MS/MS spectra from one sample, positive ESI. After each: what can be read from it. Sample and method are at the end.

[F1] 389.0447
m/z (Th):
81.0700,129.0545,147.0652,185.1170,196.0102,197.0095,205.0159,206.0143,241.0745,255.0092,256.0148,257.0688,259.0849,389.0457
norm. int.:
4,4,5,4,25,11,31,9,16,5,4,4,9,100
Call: Fragments with one fitting formula: 147.0652 C6H11O4+, 129.0545 C6H9O3+, 81.0700 C6H9+. No formula scored well. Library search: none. Observed at 1.8 min.

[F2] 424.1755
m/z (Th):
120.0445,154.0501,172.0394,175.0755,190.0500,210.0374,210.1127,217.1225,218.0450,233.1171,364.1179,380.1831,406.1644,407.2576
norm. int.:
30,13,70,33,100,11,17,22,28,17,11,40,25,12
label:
C7H6NO+,C7H8NO3+,C10H6NO2+,C11H11O2+,C10H8NO3+,-,C11H16NO3+,C14H17O2+,C11H8NO4+,C14H17O3+,C21H18NO5+,-,C24H24NO5+,-
Call: Ion C24H26NO6+, likely [M+H]+ of C24H25NO6; structure open. Observed at 4.7 min.

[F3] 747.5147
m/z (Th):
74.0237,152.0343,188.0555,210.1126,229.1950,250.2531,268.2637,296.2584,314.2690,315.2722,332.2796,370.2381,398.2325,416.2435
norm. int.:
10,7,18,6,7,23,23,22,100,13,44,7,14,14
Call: Fragments with one fitting formula: 74.0237 C2H4NO2+. Candidate ion formulas, none certain: C42H71N2O9+, score 0.31. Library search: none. Observed at 4.9 min.

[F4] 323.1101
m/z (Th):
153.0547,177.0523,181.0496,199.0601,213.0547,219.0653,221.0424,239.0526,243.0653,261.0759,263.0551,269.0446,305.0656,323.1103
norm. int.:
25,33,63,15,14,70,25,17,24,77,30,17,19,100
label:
C8H9O3+,C8H10NaO3+,C9H9O4+,C9H11O5+,C13H9O3+,C12H11O4+,C9H10NaO5+,C9H12NaO6+,-,-,-,-,-,precursor
Call: Ion C14H20NaO7+, likely [M+Na]+ of C14H20O7; structure open. Observed at 3.7 min.

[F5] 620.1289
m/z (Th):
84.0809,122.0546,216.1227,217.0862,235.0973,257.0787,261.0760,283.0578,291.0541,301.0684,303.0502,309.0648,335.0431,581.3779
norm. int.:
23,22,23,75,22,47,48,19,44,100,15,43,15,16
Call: Fragments with one fitting formula: 84.0809 C5H10N+. Commonly read as 84.0809 (lysine or pipecolate immonium), though other structures fit. No formula scored well. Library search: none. Observed at 3.6 min.

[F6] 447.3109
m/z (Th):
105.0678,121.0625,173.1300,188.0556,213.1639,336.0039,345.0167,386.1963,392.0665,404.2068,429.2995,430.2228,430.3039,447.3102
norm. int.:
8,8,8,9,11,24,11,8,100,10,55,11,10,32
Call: Best ion formula, uncertain: C27H43O5+. Some main peaks are unassigned, so the spectrum may be mixed. Observed at 4.3 min.

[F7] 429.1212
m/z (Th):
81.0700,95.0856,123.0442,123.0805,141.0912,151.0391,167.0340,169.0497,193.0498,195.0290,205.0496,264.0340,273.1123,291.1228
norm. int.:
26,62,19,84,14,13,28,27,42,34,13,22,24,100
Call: Fragments with one fitting formula: 169.0497 C8H9O4+, 141.0912 C8H13O2+, 123.0805 C8H11O+, 123.0442 C7H7O2+, 95.0856 C7H11+, 81.0700 C6H9+. Candidate ion formulas, none certain: C21H22N2O6P+, score 0.39; C22H22ClN2O5+, score 0.38. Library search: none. Observed at 3.3 min.

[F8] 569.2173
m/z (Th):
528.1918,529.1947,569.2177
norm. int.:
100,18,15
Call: Candidate ion formulas, none certain: C32H35ClN2NaO4+, score 0.15. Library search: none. Observed at 7.2 min.

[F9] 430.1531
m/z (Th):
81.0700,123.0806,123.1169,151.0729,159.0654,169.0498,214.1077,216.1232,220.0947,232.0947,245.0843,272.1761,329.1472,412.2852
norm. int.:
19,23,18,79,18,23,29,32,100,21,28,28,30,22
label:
C6H9+,C8H11O+,C9H15+,-,C7H11O4+,C8H9O4+,C10H16NO4+,C10H18NO4+,-,-,C11H17O4S+,-,C15H23NO7+•,-
Call: Best ion formula, uncertain: C19H28NO8S+. Observed at 3.9 min.

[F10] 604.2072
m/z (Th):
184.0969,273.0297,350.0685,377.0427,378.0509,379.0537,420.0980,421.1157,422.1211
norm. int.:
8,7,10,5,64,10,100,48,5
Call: Candidate ion formulas, none certain: C26H40NO11P2+, score 0.09. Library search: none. Observed at 3.3 min.

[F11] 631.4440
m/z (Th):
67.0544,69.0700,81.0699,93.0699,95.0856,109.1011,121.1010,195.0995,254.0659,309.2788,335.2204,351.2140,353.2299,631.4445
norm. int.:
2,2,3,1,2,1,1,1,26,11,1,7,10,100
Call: Fragments with one fitting formula: 121.1010 C9H13+, 109.1011 C8H13+, 95.0856 C7H11+, 93.0699 C7H9+, 81.0699 C6H9+, 69.0700 C5H9+, 67.0544 C5H7+. No formula scored well. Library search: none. Observed at 8.3 min.

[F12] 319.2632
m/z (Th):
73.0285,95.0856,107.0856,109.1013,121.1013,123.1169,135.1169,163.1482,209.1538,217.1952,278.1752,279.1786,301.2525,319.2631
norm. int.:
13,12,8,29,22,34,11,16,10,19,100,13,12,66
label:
C3H5O2+,C7H11+,C8H11+,C8H13+,C9H13+,C9H15+,C10H15+,C12H19+,C13H21O2+,C16H25+,-,-,C21H33O+,precursor
Call: Ion formula C21H35O2+; adduct and structure open. Observed at 7.8 min.

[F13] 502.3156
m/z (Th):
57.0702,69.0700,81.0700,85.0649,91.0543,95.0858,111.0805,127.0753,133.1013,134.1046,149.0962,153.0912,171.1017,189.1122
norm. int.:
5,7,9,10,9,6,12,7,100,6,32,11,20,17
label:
C4H9+,C5H9+,C6H9+,C5H9O+,C7H7+ benzyl/tropylium,C7H11+,C7H11O+,C7H11O2+,C10H13+,-,C10H13O+,C9H13O2+,C9H15O3+,C9H17O4+
Call: [M+NH4]+ of C29H40O6, probably CCCc1ccc(C2OC(C(O)CO)C3OC(c4ccc(CCC)cc4)OC(CCC)C3O2)cc1. Likely class: Benzene and substituted derivatives. Observed at 7.8 min.
Chance of each structure for C29H40O6 [M+NH4]+: CCCc1ccc(C2OC(C(O)CO)C3OC(c4ccc(CCC)cc4)OC(CCC)C3O2)cc1 (80%); not listed (20%)

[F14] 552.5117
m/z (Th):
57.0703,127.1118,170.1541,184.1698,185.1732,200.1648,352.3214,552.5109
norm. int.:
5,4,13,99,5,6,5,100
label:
C4H9+,C8H15O+,C10H20NO+,C11H22NO+,-,C11H22NO2+,C22H42NO2+,precursor
Call: Ion C33H66N3O3+, likely [M+H]+ of C33H65N3O3; structure open. Observed at 7.5 min.

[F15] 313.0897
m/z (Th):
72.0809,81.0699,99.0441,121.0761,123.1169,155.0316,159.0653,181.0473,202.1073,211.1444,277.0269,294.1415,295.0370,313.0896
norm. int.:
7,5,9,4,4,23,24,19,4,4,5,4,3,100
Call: Neutral losses: C5H8O4 to 181.0473. Fragments with one fitting formula: 159.0653 C7H11O4+, 121.0761 C7H9N2+, 99.0441 C5H7O2+, 81.0699 C6H9+, 72.0809 C4H10N+. No formula scored well. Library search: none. Observed at 3.7 min.

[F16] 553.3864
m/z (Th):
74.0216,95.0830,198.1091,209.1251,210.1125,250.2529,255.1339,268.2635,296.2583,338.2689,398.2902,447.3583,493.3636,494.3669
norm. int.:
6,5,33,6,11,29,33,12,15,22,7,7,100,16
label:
-,-,-,-,C11H16NO3+,C17H32N+,C12H19N2O4+,C17H34NO+,C18H34NO2+,C20H36NO3+,C22H40NO5+,C27H47N2O3+,C28H49N2O5+,-
Call: Ion C30H53N2O7+, likely [M+H]+ of C30H52N2O7; structure open. Observed at 7.1 min.

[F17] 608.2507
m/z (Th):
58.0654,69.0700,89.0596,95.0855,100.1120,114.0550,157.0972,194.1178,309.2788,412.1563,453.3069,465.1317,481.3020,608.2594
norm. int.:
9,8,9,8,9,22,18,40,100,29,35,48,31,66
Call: Fragments with one fitting formula: 157.0972 C7H13N2O2+, 114.0550 C5H8NO2+, 100.1120 C6H14N+, 95.0855 C7H11+, 89.0596 C4H9O2+, 69.0700 C5H9+, 58.0654 C3H8N+. No formula scored well. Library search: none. Observed at 8.6 min.

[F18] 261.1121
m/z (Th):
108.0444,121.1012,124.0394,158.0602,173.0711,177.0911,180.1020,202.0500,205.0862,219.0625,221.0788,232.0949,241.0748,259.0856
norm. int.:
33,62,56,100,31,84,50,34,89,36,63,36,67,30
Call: Fragments with one fitting formula: 124.0394 C6H6NO2+, 121.1012 C9H13+, 108.0444 C6H6NO+. No formula scored well. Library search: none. Observed at 2.7 min.

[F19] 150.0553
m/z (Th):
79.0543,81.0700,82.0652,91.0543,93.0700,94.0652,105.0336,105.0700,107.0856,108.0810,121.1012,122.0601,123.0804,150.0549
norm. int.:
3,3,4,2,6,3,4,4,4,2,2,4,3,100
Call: Ion C8H8NO2+, likely [M+H]+ of C8H7NO2; structure open. Observed at 4.2 min.

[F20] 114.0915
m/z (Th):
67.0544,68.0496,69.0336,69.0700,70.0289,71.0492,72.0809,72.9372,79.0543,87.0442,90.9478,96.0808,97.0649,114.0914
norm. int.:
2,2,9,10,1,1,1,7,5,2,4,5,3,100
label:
C5H7+,C4H6N+,C4H5O+,C5H9+,C3H4NO+,C4H7O+,C4H10N+,-,C6H7+,-,-,C6H10N+,C6H9O+,precursor
Call: Ion formula C6H12NO+; adduct and structure open. Observed at 2.3 min.
Chance of each structure: Aminocaproic acid, NCCCCCC(=O)O as [M+H-H2O]+ (30%); Caprolactam, OC1=NCCCCC1 as [M+H]+ (18%); 5-amino-3-methylpentanoic acid, CC(CCN)CC(=O)O as [M+H-H2O]+ (4%); not listed (48%)

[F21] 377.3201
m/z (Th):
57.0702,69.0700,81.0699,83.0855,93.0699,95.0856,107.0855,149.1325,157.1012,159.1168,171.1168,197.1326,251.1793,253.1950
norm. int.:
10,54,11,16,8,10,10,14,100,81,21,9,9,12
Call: Candidate ion formulas, none certain: C28H41+, score 0.86. Under C28H41+: fragment formulas: 253.1950 C19H25+, 251.1793 C19H23+, 197.1326 C15H17+, 171.1168 C13H15+, 159.1168 C12H15+, 157.1012 C12H13+, 149.1325 C11H17+, 107.0855 C8H11+, 95.0856 C7H11+, 93.0699 C7H9+, 83.0855 C6H11+, 81.0699 C6H9+, 69.0700 C5H9+, 57.0702 C4H9+. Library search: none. Observed at 6.7 min.

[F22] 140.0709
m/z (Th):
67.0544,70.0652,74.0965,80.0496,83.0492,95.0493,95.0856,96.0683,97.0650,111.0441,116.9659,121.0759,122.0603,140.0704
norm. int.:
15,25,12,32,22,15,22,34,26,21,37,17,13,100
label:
C5H7+,C4H8N+,-,C5H6N+,C5H7O+,C6H7O+,-,-,C6H9O+,C6H7O2+,-,-,C7H8NO+,precursor
Call: Ion C7H10NO2+, likely [M+H]+ of C7H9NO2; structure open. Observed at 0.9 min.

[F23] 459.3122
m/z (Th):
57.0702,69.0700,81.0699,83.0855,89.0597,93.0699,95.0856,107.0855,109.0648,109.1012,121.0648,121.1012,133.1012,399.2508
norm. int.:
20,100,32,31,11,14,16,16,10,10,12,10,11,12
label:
C4H9+,C5H9+,C6H9+,C6H11+,-,C7H9+,C7H11+,C8H11+,C7H9O+,C8H13+,C8H9O+,C9H13+,C10H13+,-
Call: Ion C28H43O5+, likely [M+H]+ of C28H42O5; structure open. Observed at 7.3 min.
Chance of each structure for C28H42O5 [M+H]+: Chaxine B, CC(C)C(C)C=CC(C)C1CCC2C(=CC(=O)OC3(C)CCC(O)CC3=O)C(=O)CCC21C (9%); CC(C)C(C)C=CC(C)C1CCC2C34CCC5C6OOC6CCC5(C)C3C(OO4)C(=O)C12C (6%); not listed (85%)

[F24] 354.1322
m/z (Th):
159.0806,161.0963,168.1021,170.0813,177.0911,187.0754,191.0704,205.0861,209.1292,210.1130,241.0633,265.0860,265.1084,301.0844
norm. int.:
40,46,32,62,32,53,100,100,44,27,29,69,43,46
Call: Likely calcium adduct ion: CaC11H26N2O8+. Observed at 3.8 min.

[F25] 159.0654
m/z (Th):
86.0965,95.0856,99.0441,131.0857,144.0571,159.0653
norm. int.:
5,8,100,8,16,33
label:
-,-,C5H7O2+,-,-,precursor
Call: Ion C7H11O4+, likely [M+H]+ of C7H10O4; structure open. Observed at 3.8 min.
Chance of each structure for C7H10O4 [M+H]+: 5-methoxy-3-methyl-5-oxopent-2-enoic acid, COC(=O)CC(C)=CC(=O)O (13%); methyl 3-methyl-2-oxooxolane-3-carboxylate, COC(=O)C1(C)CCOC1=O (6%); methyl (Z)-3-hydroxy-5-oxohex-3-enoate, COC(=O)CC(O)=CC(C)=O (6%); not listed (75%)

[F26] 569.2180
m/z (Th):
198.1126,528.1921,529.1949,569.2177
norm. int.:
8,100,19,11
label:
C6H14FN5Na+,C29H24FN7NaO+,-,precursor
Call: Best ion formula, uncertain: C31H27FN8NaO+. Another ion of the same compound would help confirm this. Observed at 6.0 min.

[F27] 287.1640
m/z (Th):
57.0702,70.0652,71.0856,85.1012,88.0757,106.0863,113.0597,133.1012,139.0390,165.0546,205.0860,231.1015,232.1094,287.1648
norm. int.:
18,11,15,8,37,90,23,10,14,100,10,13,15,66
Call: Neutral losses: C4H8 to 231.1015. Fragments with one fitting formula: 139.0390 C7H7O3+, 133.1012 C10H13+, 113.0597 C6H9O2+, 106.0863 C4H12NO2+, 88.0757 C4H10NO+, 85.1012 C6H13+, 71.0856 C5H11+, 70.0652 C4H8N+, 57.0702 C4H9+. No formula scored well. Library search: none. Observed at 5.4 min.

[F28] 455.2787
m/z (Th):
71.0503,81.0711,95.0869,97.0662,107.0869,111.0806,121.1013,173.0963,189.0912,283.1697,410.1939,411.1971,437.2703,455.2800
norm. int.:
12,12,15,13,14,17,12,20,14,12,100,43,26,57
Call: Ion formula C28H39O5+; adduct and structure open. This scan alone may not settle the call. Observed at 4.8 min.

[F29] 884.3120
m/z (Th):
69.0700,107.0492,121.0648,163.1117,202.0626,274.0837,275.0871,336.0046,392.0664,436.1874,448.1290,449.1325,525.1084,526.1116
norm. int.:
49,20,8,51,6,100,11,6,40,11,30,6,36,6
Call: Fragments with one fitting formula: 163.1117 C11H15O+, 121.0648 C8H9O+, 107.0492 C7H7O+, 69.0700 C5H9+. No formula scored well. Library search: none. Observed at 6.4 min.

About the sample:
Species: Alternaria
Acquired on: Q Exactive
Time: 3 weeks
Method: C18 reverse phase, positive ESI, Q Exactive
Extract: ethyl acetate
Material: fungal culture extract
Project: Chemical and Genetic Fungal Diversity
